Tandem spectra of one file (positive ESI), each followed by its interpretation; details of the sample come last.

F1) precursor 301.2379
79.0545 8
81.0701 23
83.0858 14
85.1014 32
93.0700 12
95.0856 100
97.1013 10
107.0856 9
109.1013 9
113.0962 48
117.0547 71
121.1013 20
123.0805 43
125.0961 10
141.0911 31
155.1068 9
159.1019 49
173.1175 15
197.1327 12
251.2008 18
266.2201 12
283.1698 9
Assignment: C17H33O4+; most likely C17H32O4 as [M+H]+. No structure assigned. Estimated probability 0.79. It comes off at 10.1 min.
Fragment ions: 251.2008: C16H27O2+ (CH6O2 lost) | 173.1175: C9H17O3+ | 159.1019: C8H15O3+ | 155.1068: C9H15O2+ | 141.0911: C8H13O2+ | 125.0961: C8H13O+ | 117.0547: C5H9O3+ | 113.0962: C7H13O+ | 109.1013: C8H13+ | 107.0856: C8H11+ | 97.1013: C7H13+ | 95.0856: C7H11+ | 93.0700: C7H9+ | 85.1014: C6H13+ | 83.0858: C6H11+ | 81.0701: C6H9+ | 79.0545: C6H7+

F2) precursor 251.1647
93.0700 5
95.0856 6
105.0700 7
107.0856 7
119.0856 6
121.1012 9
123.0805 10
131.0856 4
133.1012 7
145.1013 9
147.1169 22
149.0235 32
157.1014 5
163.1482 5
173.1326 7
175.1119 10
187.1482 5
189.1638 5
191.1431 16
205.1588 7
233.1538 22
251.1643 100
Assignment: C15H23O3+; most likely C15H22O3 as [M+H]+. No structure assigned. Estimated probability 0.78. It comes off at 10.1 min.
Fragment ions: 251.1643: precursor | 233.1538: C15H21O2+ (H2O lost) | 205.1588: C14H21O+ (CH2O2 lost) | 191.1431: C13H19O+ (C2H4O2 lost) | 189.1638: C14H21+ (CH2O3 lost) | 187.1482: C14H19+ (CH2O2 + H2O lost) | 175.1119: C12H15O+ (C3H8O2 lost) | 173.1326: C13H17+ (C2H6O3 lost) | 163.1482: C12H19+ (C3H4O3 lost) | 157.1014: C12H13+ (C3H10O3 lost) | 147.1169: C11H15+ | 145.1013: C11H13+ | 131.0856: C10H11+ | 119.0856: C9H11+ | 107.0856: C8H11+ | 105.0700: C8H9+ | 95.0856: C7H11+ | 93.0700: C7H9+

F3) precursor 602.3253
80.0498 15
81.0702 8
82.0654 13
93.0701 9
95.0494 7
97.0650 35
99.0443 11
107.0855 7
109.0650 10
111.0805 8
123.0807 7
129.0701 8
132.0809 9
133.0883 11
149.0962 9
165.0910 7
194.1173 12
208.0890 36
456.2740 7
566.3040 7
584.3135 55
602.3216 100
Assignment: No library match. Formula candidates: C33H49NO7P+ 0.82. If right, neutral C33H48NO7P, [M+H]+. Under C33H49NO7P+: fragments: 584.3135 C33H47NO6P+, 566.3040 C33H45NO5P+, 194.1173 C11H16NO2+, 165.0910 C10H13O2+, 149.0962 C10H13O+, 132.0809 C9H10N+, 129.0701 C10H9+, 111.0805 C7H11O+, 109.0650 C7H9O+, 107.0855 C8H11+, 99.0443 C5H7O2+, 97.0650 C6H9O+, 95.0494 C6H7O+, 93.0701 C7H9+, 82.0654 C5H8N+, 81.0702 C6H9+, 80.0498 C5H6N+. Neutral losses: H2O to 584.3135, 2 H2O to 566.3040. It comes off at 10.1 min.

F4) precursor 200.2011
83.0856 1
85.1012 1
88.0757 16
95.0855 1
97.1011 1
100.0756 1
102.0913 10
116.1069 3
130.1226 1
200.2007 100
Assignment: Likely Dodecanamide, CCCCCCCCCCCC(N)=O or a close isomer (C12H25NO, [M+H]+). Class: Fatty Acyls. Estimated probability 0.82. It comes off at 10.1 min.
Fragment ions: 200.2007: precursor | 130.1226: C7H16NO+ (C5H10 lost) | 116.1069: C6H14NO+ (C6H12 lost) | 102.0913: C5H12NO+ (C7H14 lost) | 100.0756: C5H10NO+ | 88.0757: C4H10NO+ | 83.0856: C6H11+
Structure candidates for C12H25NO [M+H]+, most likely first: Dodecanamide, CCCCCCCCCCCC(N)=O 0.82 | other 0.18

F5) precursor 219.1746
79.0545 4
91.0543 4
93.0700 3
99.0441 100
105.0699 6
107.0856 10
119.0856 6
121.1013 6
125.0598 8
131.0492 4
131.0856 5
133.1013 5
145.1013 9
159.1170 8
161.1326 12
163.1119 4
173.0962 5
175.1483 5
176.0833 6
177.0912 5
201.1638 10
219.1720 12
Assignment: Composition C15H23O+; not identified further. It comes off at 10.1 min.

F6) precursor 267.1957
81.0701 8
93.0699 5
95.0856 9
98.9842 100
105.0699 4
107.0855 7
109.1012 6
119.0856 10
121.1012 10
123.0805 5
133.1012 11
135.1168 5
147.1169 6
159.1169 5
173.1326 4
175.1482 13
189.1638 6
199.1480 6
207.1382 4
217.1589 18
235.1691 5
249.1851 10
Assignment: C16H27O3+; most likely C16H26O3 as [M+H]+. No structure assigned. Some main peaks are unassigned, so the spectrum may be mixed. It comes off at 10.2 min.

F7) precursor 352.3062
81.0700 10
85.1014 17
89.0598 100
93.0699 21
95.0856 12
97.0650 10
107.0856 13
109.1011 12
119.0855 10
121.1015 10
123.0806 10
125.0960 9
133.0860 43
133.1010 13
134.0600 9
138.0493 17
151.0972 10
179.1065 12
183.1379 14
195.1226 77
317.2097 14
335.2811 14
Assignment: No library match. Formula: undetermined. Low-mass fragments fit 125.0960 C8H13O+, 119.0855 C9H11+, 109.1011 C8H13+, 107.0856 C8H11+, 97.0650 C6H9O+, 95.0856 C7H11+, 93.0699 C7H9+, 89.0598 C4H9O2+, 85.1014 C6H13+, 81.0700 C6H9+. Often a marker: 89.0598 (polyethylene glycol unit); isomers are possible. It comes off at 10.3 min.

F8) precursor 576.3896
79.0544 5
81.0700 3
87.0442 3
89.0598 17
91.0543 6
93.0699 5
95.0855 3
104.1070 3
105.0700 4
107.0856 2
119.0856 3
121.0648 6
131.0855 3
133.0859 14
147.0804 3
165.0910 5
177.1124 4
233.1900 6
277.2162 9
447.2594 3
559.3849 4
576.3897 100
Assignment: Composition C33H54NO7+; not identified further. A better scan would help confirm this. Estimated probability 0.94. It comes off at 10.4 min.
Fragment ions: 576.3897: precursor | 277.2162: C18H29O2+ | 233.1900: C16H25O+ | 165.0910: C10H13O2+ | 147.0804: C10H11O+ | 131.0855: C10H11+ | 121.0648: C8H9O+ | 119.0856: C9H11+ | 107.0856: C8H11+ | 105.0700: C8H9+ | 104.1070: C5H14NO+ | 95.0855: C7H11+ | 93.0699: C7H9+ | 91.0543: C7H7+ | 87.0442: C4H7O2+ | 81.0700: C6H9+ | 79.0544: C6H7+

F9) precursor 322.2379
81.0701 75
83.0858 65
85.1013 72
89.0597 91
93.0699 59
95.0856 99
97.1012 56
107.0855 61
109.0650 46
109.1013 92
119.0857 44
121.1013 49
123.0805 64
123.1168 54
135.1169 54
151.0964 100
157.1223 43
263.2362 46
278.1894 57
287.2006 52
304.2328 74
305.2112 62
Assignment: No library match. Formula: undetermined. Neutral losses: NH3 to 305.2112, H2O + NH3 to 287.2006. Low-mass fragments fit 157.1223 C9H17O2+, 135.1169 C10H15+, 123.1168 C9H15+, 119.0857 C9H11+, 109.1013 C8H13+, 109.0650 C7H9O+, 107.0855 C8H11+, 97.1012 C7H13+, 95.0856 C7H11+, 93.0699 C7H9+, 89.0597 C4H9O2+, 85.1013 C6H13+, 83.0858 C6H11+, 81.0701 C6H9+. Often a marker: 89.0597 (polyethylene glycol unit); isomers are possible. It comes off at 10.4 min.

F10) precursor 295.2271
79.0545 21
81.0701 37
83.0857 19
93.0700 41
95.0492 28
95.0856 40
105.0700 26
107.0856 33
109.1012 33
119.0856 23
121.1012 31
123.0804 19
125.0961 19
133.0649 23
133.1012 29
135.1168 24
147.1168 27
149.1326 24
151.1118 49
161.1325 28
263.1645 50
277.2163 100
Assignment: C18H31O3+; most likely C18H30O3 as [M+H]+. No structure assigned. Estimated probability 0.87. It comes off at 10.5 min.
Fragment ions: 277.2163: C18H29O2+ (H2O lost) | 161.1325: C12H17+ | 151.1118: C10H15O+ | 149.1326: C11H17+ | 147.1168: C11H15+ | 135.1168: C10H15+ | 133.0649: C9H9O+ | 125.0961: C8H13O+ | 119.0856: C9H11+ | 109.1012: C8H13+ | 107.0856: C8H11+ | 105.0700: C8H9+ | 95.0856: C7H11+ | 95.0492: C6H7O+ | 93.0700: C7H9+ | 83.0857: C6H11+ | 81.0701: C6H9+ | 79.0545: C6H7+

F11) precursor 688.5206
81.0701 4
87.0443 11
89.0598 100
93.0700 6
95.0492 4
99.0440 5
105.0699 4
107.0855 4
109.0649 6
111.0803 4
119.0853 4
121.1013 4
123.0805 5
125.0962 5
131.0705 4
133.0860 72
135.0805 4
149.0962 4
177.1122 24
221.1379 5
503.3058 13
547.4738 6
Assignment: C34H74NO12+; most likely C34H70O12 as [M+NH4]+. No structure assigned. Class: Organooxygen compounds. Estimated probability 0.84. It comes off at 10.6 min.
Fragment ions: 503.3058: C22H47O12+ | 221.1379: C10H21O5+ | 177.1122: C8H17O4+ | 149.0962: C10H13O+ | 135.0805: C9H11O+ | 131.0705: C6H11O3+ | 125.0962: C8H13O+ | 111.0803: C7H11O+ | 109.0649: C7H9O+ | 107.0855: C8H11+ | 105.0699: C8H9+ | 99.0440: C5H7O2+ | 93.0700: C7H9+ | 89.0598: C4H9O2+ | 87.0443: C4H7O2+ | 81.0701: C6H9+
Structure candidates for C34H70O12 [M+NH4]+, most likely first: CCCCCCCCCCCCOCCOCCOCCOCCOCCOCCOCCOCCOCCOCCOCCO 0.36 | CCCCCCCCCCC(C)OCCOCCOCCOCCOCCOCCOCCOCCOCCOCCOCCO (in silico) 0.04 | other 0.60

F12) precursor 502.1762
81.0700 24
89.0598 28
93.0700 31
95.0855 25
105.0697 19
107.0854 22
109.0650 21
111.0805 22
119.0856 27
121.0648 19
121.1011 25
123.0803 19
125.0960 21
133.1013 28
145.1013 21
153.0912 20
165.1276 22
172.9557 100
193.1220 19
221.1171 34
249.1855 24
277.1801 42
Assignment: C24H34Cl2NO6+; most likely C24H30Cl2O6 as [M+NH4]+. No structure assigned. Class: Prenol lipids. Estimated probability 0.89. It comes off at 10.6 min.
Fragment ions: 277.1801: C17H25O3+ | 249.1855: C16H25O2+ | 221.1171: C13H17O3+ | 193.1220: C12H17O2+ | 172.9557: C7H3Cl2O+ | 165.1276: C11H17O+ | 153.0912: C9H13O2+ | 145.1013: C11H13+ | 125.0960: C8H13O+ | 121.0648: C8H9O+ | 119.0856: C9H11+ | 111.0805: C7H11O+ | 109.0650: C7H9O+ | 107.0854: C8H11+ | 105.0697: C8H9+ | 95.0855: C7H11+ | 93.0700: C7H9+ | 81.0700: C6H9+

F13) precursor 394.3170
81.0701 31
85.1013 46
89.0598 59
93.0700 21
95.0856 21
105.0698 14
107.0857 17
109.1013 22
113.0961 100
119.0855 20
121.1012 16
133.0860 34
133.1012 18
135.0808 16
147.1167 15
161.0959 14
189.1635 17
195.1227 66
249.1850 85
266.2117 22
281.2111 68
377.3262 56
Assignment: [M+NH4]+ of C20H40O6; a weak lead is 2-[2-[2-(2-hydroxyethoxy)ethoxy]ethoxy]ethyl dodecanoate, CCCCCCCCCCCC(=O)OCCOCCOCCOCCO or something close to it. Class: Fatty Acyls. A better scan would help confirm this. Estimated probability 0.50. It comes off at 10.8 min.
Fragment ions: 281.2111: C17H29O3+ | 195.1227: C8H19O5+ | 189.1635: C14H21+ | 161.0959: C11H13O+ | 147.1167: C11H15+ | 135.0808: C9H11O+ | 119.0855: C9H11+ | 113.0961: C7H13O+ | 109.1013: C8H13+ | 107.0857: C8H11+ | 105.0698: C8H9+ | 95.0856: C7H11+ | 93.0700: C7H9+ | 89.0598: C4H9O2+ | 85.1013: C6H13+ | 81.0701: C6H9+
Structure candidates for C20H40O6 [M+NH4]+, most likely first: 2-[2-[2-(2-hydroxyethoxy)ethoxy]ethoxy]ethyl dodecanoate, CCCCCCCCCCCC(=O)OCCOCCOCCOCCO 0.24 | other 0.76

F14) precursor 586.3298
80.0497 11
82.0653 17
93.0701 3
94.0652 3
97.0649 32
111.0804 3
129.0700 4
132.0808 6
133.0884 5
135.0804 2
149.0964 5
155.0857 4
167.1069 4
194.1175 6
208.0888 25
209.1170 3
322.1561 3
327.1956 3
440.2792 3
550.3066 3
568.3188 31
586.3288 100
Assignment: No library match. Formula candidates: C33H49NO6P+ 0.87. Under C33H49NO6P+: peaks explained: 568.3188 C33H47NO5P+, 550.3066 C33H45NO4P+, 327.1956 C21H27O3+, 322.1561 C17H25NO3P+, 209.1170 C12H17O3+, 194.1175 C11H16NO2+, 167.1069 C10H15O2+, 155.0857 C12H11+, 149.0964 C10H13O+, 135.0804 C9H11O+, 132.0808 C9H10N+, 129.0700 C10H9+, 111.0804 C7H11O+, 97.0649 C6H9O+, 94.0652 C6H8N+, 93.0701 C7H9+, 82.0653 C5H8N+, 80.0497 C5H6N+. Neutral losses: H2O to 568.3188. It comes off at 10.8 min.

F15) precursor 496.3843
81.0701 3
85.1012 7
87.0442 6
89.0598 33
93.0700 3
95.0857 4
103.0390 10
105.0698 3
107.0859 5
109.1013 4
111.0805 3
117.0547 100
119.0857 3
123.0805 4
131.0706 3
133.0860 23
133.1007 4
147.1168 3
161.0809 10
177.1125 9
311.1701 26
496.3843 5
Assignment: C25H54NO8+; most likely C25H50O8 as [M+NH4]+. No structure assigned. Estimated probability 0.89. It comes off at 11.0 min.
Fragment ions: 496.3843: precursor | 311.1701: C13H27O8+ | 177.1125: C8H17O4+ | 161.0809: C7H13O4+ | 117.0547: C5H9O3+ | 109.1013: C8H13+ | 107.0859: C8H11+ | 103.0390: C4H7O3+ | 95.0857: C7H11+ | 89.0598: C4H9O2+ | 87.0442: C4H7O2+ | 85.1012: C6H13+
Structure candidates for C25H50O8 [M+NH4]+, most likely first: CCCCCCCCCCCCOCCOCCOCCOCCOCCOCC(=O)OC 0.18 | other 0.82

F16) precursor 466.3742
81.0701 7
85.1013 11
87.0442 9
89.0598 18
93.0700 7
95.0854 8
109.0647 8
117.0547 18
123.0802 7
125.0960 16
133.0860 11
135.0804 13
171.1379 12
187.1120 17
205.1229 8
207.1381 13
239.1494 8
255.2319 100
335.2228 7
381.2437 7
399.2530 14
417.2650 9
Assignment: C24H52NO7+; most likely C24H48O7 as [M+NH4]+. No structure assigned. A better scan would help confirm this. Estimated probability 0.90. It comes off at 11.1 min.
Fragment ions: 255.2319: C16H31O2+ | 239.1494: C10H23O6+ | 207.1381: C13H19O2+ | 205.1229: C13H17O2+ | 187.1120: C13H15O+ | 171.1379: C10H19O2+ | 135.0804: C9H11O+ | 125.0960: C8H13O+ | 117.0547: C5H9O3+ | 109.0647: C7H9O+ | 95.0854: C7H11+ | 93.0700: C7H9+ | 87.0442: C4H7O2+ | 85.1013: C6H13+ | 81.0701: C6H9+
Structure candidates for C24H48O7 [M+NH4]+, most likely first: CCCCCCCCCCCCCOCCOCCOCCOCCOCC(=O)OC 0.26 | other 0.74

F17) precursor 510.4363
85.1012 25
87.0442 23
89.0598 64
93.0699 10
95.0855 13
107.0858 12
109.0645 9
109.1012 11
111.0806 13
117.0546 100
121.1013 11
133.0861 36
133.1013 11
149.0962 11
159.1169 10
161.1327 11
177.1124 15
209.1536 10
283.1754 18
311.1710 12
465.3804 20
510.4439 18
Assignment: C27H60NO7+; most likely C27H56O7 as [M+NH4]+. No structure assigned. Class: Organooxygen compounds. A better scan would help confirm this. Estimated probability 0.89. It comes off at 11.1 min.
Fragment ions: 283.1754: C12H27O7+ | 209.1536: C13H21O2+ | 161.1327: C12H17+ | 159.1169: C12H15+ | 149.0962: C10H13O+ | 117.0546: C5H9O3+ | 111.0806: C7H11O+ | 109.1012: C8H13+ | 109.0645: C7H9O+ | 107.0858: C8H11+ | 95.0855: C7H11+ | 93.0699: C7H9+ | 87.0442: C4H7O2+ | 85.1012: C6H13+
Structure candidates for C27H56O7 [M+NH4]+, most likely first: CCCCCCCCCCCCCCCOCCOCCOCCOCCOCCOCCO 0.15 | CCCCCCCCCCCCOCCOCCOCCOCCOCCOCCOC(C)C 0.08 | other 0.77

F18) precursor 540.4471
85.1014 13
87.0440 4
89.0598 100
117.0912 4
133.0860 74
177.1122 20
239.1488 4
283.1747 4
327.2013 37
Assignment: [M+NH4]+ of C28H58O8; a weak lead is CCCCCCCCCCCCCCOCCOCCOCCOCCOCCOCCOCCO or something close to it. Class: Organooxygen compounds. Estimated probability 0.59. It comes off at 11.2 min.
Fragment ions: 327.2013: C14H31O8+ | 239.1488: C10H23O6+ | 85.1014: C6H13+
Structure candidates for C28H58O8 [M+NH4]+, most likely first: CCCCCCCCCCCCCCOCCOCCOCCOCCOCCOCCOCCO 0.59 | other 0.41

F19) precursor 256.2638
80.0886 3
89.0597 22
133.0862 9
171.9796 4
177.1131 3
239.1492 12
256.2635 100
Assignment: Tentative composition C16H34NO+. This spectrum alone may not be enough to confirm it. It comes off at 11.3 min.

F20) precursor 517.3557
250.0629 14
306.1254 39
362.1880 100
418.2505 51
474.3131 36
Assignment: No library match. Formula candidates: C31H50ClN2O2+ 0.17. It comes off at 11.3 min.

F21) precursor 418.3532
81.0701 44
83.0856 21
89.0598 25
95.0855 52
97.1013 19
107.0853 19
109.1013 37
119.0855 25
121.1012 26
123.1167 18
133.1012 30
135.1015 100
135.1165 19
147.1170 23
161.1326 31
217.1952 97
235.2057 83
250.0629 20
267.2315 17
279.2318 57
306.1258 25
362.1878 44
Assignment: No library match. Formula candidates: C23H48NO5+ 0.43. Low-mass fragments fit 161.1326 C12H17+, 147.1170 C11H15+, 135.1165 C10H15+, 135.1015 C6H15O3+, 123.1167 C9H15+, 119.0855 C9H11+, 109.1013 C8H13+, 107.0853 C8H11+, 97.1013 C7H13+, 95.0855 C7H11+, 89.0598 C4H9O2+, 83.0856 C6H11+, 81.0701 C6H9+. Often a marker: 89.0598 (polyethylene glycol unit); isomers are possible. It comes off at 11.3 min.

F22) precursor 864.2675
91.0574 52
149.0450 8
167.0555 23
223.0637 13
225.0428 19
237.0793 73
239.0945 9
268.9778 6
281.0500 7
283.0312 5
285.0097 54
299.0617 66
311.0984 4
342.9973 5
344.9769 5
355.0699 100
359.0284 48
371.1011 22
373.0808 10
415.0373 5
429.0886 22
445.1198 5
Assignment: Likely siloxane background ion. Estimated probability 0.95. It comes off at 11.5 min.

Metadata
Source given for the study: environmental samples
MS platform: Q Exactive
Preparation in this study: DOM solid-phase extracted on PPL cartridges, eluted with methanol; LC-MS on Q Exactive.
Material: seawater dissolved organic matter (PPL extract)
Extract: PPL solid-phase extraction, methanol
Setting: water depth 2 m
Data set: DOM - Patagonia Fjord
